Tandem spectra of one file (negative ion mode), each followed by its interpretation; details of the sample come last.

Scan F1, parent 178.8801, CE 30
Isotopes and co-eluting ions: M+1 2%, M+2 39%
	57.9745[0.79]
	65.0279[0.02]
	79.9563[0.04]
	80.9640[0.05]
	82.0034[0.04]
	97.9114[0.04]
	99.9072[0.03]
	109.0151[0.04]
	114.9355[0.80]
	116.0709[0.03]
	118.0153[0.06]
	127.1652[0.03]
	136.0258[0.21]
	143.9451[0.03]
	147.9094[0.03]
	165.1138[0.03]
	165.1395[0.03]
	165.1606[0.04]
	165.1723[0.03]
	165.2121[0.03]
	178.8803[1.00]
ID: Likely inorganic or metal-containing ion. Retention time: 12.6 min.

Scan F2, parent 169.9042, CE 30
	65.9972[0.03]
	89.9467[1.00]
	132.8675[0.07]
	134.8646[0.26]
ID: Likely inorganic or metal-containing ion. The spectrum may be mixed. Retention time: 12.6 min.

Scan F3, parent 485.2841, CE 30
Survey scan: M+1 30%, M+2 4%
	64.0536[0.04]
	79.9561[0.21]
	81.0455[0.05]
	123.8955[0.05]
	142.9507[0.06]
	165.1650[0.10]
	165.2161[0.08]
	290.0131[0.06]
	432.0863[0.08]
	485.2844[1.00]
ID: Unknown. Retention time: 12.6 min.

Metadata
Organism: Homo sapiens
Instrument: Thermo Q Exactive Orbitrap
Time: 24 h
Material: cultured cells
Method: negative mode, reversed phase
Strain: 5637 bladder cancer cell line
Sample: sample source: 5637 cells; treatment: Hypoxia plus glucose restriction
Project: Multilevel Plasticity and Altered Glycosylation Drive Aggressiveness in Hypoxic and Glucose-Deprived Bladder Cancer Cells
